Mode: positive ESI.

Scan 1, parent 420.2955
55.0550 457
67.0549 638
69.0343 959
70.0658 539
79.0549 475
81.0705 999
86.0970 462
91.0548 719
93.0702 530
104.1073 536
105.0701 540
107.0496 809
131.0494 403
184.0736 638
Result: Small ions: 107.0496 C7H7O+, 105.0701 C8H9+, 104.1073 C5H14NO+, 93.0702 C7H9+, 91.0548 C7H7+, 86.0970 C5H12N+, 81.0705 C6H9+, 79.0549 C6H7+, 70.0658 C4H8N+, 67.0549 C5H7+. Often a marker: 104.1073 (choline), 91.0548 (benzyl or tropylium), 70.0658 (proline immonium); isomers are possible. No confident formula. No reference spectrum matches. CE 27.5.

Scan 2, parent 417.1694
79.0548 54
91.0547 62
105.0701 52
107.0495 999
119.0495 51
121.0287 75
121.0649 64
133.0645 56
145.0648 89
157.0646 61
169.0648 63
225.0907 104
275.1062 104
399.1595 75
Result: Ion C26H25O5+, likely [M+H]+ of C26H24O5; structure open. (p = 0.75). CE 27.5.
Annotated peaks: 79.0548 C6H7+; 91.0547 C7H7+; 105.0701 C8H9+; 107.0495 C7H7O+; 119.0495 C8H7O+; 121.0287 C7H5O2+; 121.0649 C8H9O+; 133.0645 C9H9O+; 145.0648 C10H9O+; 157.0646 C11H9O+; 169.0648 C12H9O+; 225.0907 C15H13O2+; 399.1595 C26H23O4+ (loss of H2O)

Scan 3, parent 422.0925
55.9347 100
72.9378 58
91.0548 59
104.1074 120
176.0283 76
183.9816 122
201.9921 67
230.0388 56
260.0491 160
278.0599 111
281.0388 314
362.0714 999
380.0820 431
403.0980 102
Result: Mass differences fit C2H2O to 380.0820, C2H4O2 to 362.0714. Small ions: 104.1074 C5H14NO+, 91.0548 C7H7+. No confident formula. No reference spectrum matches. CE 27.5.

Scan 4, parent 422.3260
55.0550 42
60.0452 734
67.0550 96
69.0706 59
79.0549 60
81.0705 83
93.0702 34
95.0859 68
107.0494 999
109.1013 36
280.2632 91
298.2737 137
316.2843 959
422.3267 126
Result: Small ions: 107.0494 C7H7O+, 95.0859 C7H11+, 81.0705 C6H9+, 79.0549 C6H7+. No confident formula. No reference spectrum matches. CE 27.5.

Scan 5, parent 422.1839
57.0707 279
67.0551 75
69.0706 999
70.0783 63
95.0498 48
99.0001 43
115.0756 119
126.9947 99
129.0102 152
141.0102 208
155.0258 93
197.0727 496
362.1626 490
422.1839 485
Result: Ion C21H29ClN3O4+, likely [M+H]+ of C21H28ClN3O4; structure open. (p = 0.76). CE 27.5.
Annotated peaks: 57.0707 C4H9+; 67.0551 C5H7+; 69.0706 C5H9+; 95.0498 C6H7O+; 99.0001 C5H4Cl+; 115.0756 C6H11O2+; 126.9947 C6H4ClO+; 129.0102 C6H6ClO+; 141.0102 C7H6ClO+; 155.0258 C8H8ClO+; 197.0727 C11H14ClO+; 422.1839 C21H29ClN3O4+ (precursor)

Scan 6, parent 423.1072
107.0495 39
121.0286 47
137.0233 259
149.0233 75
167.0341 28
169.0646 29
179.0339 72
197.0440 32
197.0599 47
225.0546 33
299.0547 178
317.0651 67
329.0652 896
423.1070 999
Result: Ion C23H19O8+, likely [M+H]+ of C23H18O8; structure open. CE 27.5.

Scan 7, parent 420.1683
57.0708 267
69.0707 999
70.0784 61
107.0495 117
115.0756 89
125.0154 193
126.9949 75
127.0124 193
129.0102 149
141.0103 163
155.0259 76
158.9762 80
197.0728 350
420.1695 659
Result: Small ions: 115.0756 C6H11O2+, 107.0495 C7H7O+. No confident formula. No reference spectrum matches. CE 27.5.

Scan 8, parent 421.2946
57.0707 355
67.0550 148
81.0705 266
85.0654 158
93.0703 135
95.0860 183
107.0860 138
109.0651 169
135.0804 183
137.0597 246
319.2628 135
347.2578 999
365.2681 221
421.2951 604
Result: The ion is C25H41O5+. (p = 0.98). CE 27.5.
Annotated peaks: 57.0707 C4H9+; 67.0550 C5H7+; 81.0705 C6H9+; 85.0654 C5H9O+; 93.0703 C7H9+; 95.0860 C7H11+; 107.0860 C8H11+; 109.0651 C7H9O+; 135.0804 C9H11O+; 137.0597 C8H9O2+; 421.2951 C25H41O5+ (precursor)

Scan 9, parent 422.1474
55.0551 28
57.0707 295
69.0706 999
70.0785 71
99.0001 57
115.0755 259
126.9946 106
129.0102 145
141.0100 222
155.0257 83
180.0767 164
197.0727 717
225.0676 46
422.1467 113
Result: Ion C20H25ClN3O5+, likely [M+H]+ of C20H24ClN3O5; structure open. (p = 0.88). CE 27.5.
Annotated peaks: 57.0707 C4H9+; 69.0706 C5H9+; 99.0001 C5H4Cl+; 115.0755 C6H11O2+; 126.9946 C6H4ClO+; 129.0102 C6H6ClO+; 141.0100 C7H6ClO+; 155.0257 C8H8ClO+; 180.0767 C8H10N3O2+; 197.0727 C11H14ClO+; 225.0676 C12H14ClO2+; 422.1467 C20H25ClN3O5+ (precursor)

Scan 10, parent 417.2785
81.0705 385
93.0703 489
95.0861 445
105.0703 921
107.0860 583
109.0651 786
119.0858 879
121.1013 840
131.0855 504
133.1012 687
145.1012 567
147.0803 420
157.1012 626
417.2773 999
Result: Tentative formulas, best first: C29H37O2+ (score 0.88, explains 88%); C21H41N2O4S+ (score 0.12, explains 92%). Under C29H37O2+: assigned ions: 157.1012 C12H13+, 147.0803 C10H11O+, 145.1012 C11H13+, 133.1012 C10H13+, 131.0855 C10H11+, 121.1013 C9H13+, 119.0858 C9H11+, 109.0651 C7H9O+, 107.0860 C8H11+, 105.0703 C8H9+, 95.0861 C7H11+, 93.0703 C7H9+, 81.0705 C6H9+. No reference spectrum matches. CE 27.5.

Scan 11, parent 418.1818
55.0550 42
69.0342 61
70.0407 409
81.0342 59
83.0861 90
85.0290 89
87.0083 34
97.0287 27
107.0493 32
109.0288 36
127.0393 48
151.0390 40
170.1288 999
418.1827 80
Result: Small ions: 170.1288 C8H16N3O+, 85.0290 C4H5O2+, 83.0861 C6H11+, 81.0342 C5H5O+. No confident formula. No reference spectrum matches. CE 27.5.

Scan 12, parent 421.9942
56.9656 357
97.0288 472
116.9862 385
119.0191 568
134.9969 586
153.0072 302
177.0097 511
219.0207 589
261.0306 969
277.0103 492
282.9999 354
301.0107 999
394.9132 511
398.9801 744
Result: Small ions: 97.0288 C5H5O2+. No confident formula. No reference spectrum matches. CE 27.5.

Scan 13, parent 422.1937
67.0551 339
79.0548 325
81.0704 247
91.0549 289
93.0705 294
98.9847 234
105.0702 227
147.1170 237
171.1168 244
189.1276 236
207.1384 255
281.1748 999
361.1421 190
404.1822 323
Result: Mass differences fit C2H8NO4P to 281.1748. Small ions: 171.1168 C13H15+, 147.1170 C11H15+, 105.0702 C8H9+, 93.0705 C7H9+, 91.0549 C7H7+, 81.0704 C6H9+, 79.0548 C6H7+. Often a marker: 91.0549 (benzyl or tropylium); isomers are possible. No confident formula. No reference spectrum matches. CE 27.5.

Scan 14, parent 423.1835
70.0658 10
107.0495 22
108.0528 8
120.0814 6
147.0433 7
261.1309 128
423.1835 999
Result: Mass differences fit C6H10O5 to 261.1309. Small ions: 107.0495 C7H7O+, 70.0658 C4H8N+. No confident formula. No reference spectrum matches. CE 27.5.

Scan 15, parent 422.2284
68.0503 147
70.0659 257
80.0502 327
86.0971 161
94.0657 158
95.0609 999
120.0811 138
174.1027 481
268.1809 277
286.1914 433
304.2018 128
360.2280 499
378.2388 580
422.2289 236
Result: Mass differences fit CO2 to 378.2388. Tentative formulas, best first: C21H32N3O6+ (score 0.81, explains 80%). The first would be C21H31N3O6 as [M+H]+. Under C21H32N3O6+: fragment formulas: 378.2388 C20H32N3O4+, 360.2280 C20H30N3O3+, 286.1914 C17H24N3O+, 268.1809 C17H22N3+, 174.1027 C10H12N3+, 120.0811 C8H10N+, 95.0609 C5H7N2+, 94.0657 C6H8N+, 86.0971 C5H12N+, 80.0502 C5H6N+, 70.0659 C4H8N+, 68.0503 C4H6N+. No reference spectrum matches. CE 27.5.

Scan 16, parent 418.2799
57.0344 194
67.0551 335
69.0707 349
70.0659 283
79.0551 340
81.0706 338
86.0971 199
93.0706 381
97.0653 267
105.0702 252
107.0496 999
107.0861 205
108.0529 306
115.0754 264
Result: Ion formula probably C21H40NO7+. (p = 0.59). CE 27.5.
Annotated peaks: 57.0344 C3H5O+; 67.0551 C5H7+; 69.0707 C5H9+; 79.0551 C6H7+; 81.0706 C6H9+; 93.0706 C7H9+; 97.0653 C6H9O+; 105.0702 C8H9+; 107.0496 C7H7O+; 107.0861 C8H11+; 115.0754 C6H11O2+

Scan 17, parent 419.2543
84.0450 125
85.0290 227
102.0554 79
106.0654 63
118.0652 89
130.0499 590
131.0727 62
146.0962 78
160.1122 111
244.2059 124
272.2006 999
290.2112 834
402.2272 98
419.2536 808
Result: Ion formula probably C23H35N2O5+. CE 27.5.

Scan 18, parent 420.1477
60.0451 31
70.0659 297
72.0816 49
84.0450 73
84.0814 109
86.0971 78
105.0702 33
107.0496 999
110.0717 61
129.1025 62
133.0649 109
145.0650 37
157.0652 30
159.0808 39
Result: Small ions: 129.1025 C6H13N2O+, 110.0717 C5H8N3+, 107.0496 C7H7O+, 86.0971 C5H12N+, 84.0814 C5H10N+, 84.0450 C4H6NO+. No confident formula. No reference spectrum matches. CE 27.5.

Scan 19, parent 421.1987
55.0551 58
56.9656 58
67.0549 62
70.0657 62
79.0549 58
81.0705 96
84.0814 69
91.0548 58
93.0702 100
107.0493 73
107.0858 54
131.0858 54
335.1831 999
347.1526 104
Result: Small ions: 131.0858 C10H11+, 107.0858 C8H11+, 107.0493 C7H7O+, 93.0702 C7H9+, 91.0548 C7H7+, 84.0814 C5H10N+, 81.0705 C6H9+, 79.0549 C6H7+, 70.0657 C4H8N+. No confident formula. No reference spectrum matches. CE 27.5.

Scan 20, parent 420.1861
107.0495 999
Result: Ion formula probably C18H30NO10+. (p = 0.82). CE 27.5.
Annotated peaks: 107.0495 C7H7O+

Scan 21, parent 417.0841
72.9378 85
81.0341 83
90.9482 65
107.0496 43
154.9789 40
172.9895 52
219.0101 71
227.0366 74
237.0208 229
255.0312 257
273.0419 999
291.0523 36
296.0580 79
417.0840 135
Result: Mass differences fit C6H10O5 to 255.0312, C6H12O6 to 237.0208. Small ions: 81.0341 C5H5O+. No confident formula. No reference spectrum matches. CE 27.5.

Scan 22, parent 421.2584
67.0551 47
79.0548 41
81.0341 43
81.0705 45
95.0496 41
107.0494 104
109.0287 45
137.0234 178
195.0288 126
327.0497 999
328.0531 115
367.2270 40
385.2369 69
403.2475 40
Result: Ion formula probably C24H37O6+. Much of the strong signal is not assigned to this ion. CE 27.5.

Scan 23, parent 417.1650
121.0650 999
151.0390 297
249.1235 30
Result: Small ions: 151.0390 C8H7O3+, 121.0650 C8H9O+. No confident formula. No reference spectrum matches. CE 27.5.

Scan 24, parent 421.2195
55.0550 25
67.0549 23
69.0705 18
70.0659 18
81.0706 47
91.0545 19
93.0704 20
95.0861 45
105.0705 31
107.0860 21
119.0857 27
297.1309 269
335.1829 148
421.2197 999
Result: Ion formula probably C21H34NaO7+. (p = 0.85). CE 27.5.
Annotated peaks: 55.0550 C4H7+; 67.0549 C5H7+; 69.0705 C5H9+; 81.0706 C6H9+; 91.0545 C7H7+; 93.0704 C7H9+; 95.0861 C7H11+; 105.0705 C8H9+; 107.0860 C8H11+; 119.0857 C9H11+; 297.1309 C13H22NaO6+; 335.1829 C17H28NaO5+ (loss of C4H6O2); 421.2197 C21H34NaO7+ (precursor)

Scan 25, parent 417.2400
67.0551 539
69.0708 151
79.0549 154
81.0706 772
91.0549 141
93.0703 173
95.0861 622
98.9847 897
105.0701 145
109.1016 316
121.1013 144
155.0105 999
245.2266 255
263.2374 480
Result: Ion formula probably C21H38O6P+. (p = 0.64). CE 27.5.
Structure candidates for C21H37O6P [M+H]+, most likely first: CPA(18:2(9Z,12Z)/0:0), CCCCCC=CCC=CCCCCCCCC(=O)OCC1COP(=O)(O)O1 (43%); something else (57%)
Annotated peaks: 67.0551 C5H7+; 69.0708 C5H9+; 79.0549 C6H7+; 81.0706 C6H9+; 91.0549 C7H7+; 93.0703 C7H9+; 95.0861 C7H11+; 98.9847 H4O4P+; 105.0701 C8H9+; 109.1016 C8H13+; 121.1013 C9H13+; 155.0105 C3H8O5P+; 245.2266 C18H29+; 263.2374 C18H31O+

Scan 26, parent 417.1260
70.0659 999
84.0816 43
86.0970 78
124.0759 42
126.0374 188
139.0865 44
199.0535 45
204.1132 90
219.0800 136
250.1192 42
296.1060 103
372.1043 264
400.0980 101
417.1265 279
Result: Ion C16H25N4O5S2+, likely [M+H]+ of C16H24N4O5S2; structure open. (p = 0.79). CE 27.5.
Structure candidates for C16H24N4O5S2 [M+H]+, most likely first: NC1CSSCC(C(=O)O)NC(=O)C2CCCN2C(=O)C2CCCN2C1=O (in silico) (12%); something else (88%)
Annotated peaks: 70.0659 C4H8N+; 84.0816 C5H10N+; 86.0970 C5H12N+; 124.0759 C7H10NO+; 126.0374 C6H8NS+; 139.0865 C7H11N2O+; 199.0535 C8H11N2O2S+; 204.1132 C11H14N3O+; 219.0800 C8H15N2O3S+; 250.1192 C12H16N3O3+; 417.1265 C16H25N4O5S2+ (precursor)

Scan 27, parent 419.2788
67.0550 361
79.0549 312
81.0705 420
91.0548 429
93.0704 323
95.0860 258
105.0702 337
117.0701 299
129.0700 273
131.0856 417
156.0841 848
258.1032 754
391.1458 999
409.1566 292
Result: The ion is C25H39O5+. (p = 0.99). CE 27.5.
Structure candidates for C25H38O5 [M+H]+, most likely first: Simvastatin, CCC(C)(C)C(=O)OC1CC(C)C=C2C=CC(C)C(CCC3CC(O)CC(=O)O3)C21 (26%); something else (74%)
Annotated peaks: 67.0550 C5H7+; 79.0549 C6H7+; 81.0705 C6H9+; 91.0548 C7H7+; 93.0704 C7H9+; 95.0860 C7H11+; 105.0702 C8H9+; 117.0701 C9H9+; 129.0700 C10H9+; 131.0856 C10H11+

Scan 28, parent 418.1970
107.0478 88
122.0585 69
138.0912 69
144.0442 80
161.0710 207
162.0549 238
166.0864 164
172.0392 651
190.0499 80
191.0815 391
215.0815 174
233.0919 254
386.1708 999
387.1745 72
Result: Ion formula probably C21H28N3O6+. (p = 0.59). CE 27.5.
Annotated peaks: 138.0912 C8H12NO+; 144.0442 C9H6NO+; 161.0710 C9H9N2O+; 162.0549 C9H8NO2+; 166.0864 C9H12NO2+; 172.0392 C10H6NO2+; 190.0499 C10H8NO3+; 191.0815 C10H11N2O2+; 215.0815 C12H11N2O2+; 233.0919 C12H13N2O3+

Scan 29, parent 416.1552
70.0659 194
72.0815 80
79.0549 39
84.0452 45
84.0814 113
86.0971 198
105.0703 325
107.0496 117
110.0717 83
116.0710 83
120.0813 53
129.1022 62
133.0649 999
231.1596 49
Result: Ion C18H26NO10+, likely [M+NH4]+ of C18H22O10; structure open. (p = 0.71). CE 27.5.
Structure candidates for C18H22O10 [M+NH4]+, most likely first: O=C(O)CC(=O)OCC1OC(OCC=Cc2ccc(O)cc2)C(O)C(O)C1O (in silico) (11%); something else (89%)
Annotated peaks: 105.0703 C8H9+; 107.0496 C7H7O+; 133.0649 C9H9O+; 231.1596 C12H23O4+

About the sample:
Source given for the study: Cucurbita moschata
Instrument: Q Exactive
Study: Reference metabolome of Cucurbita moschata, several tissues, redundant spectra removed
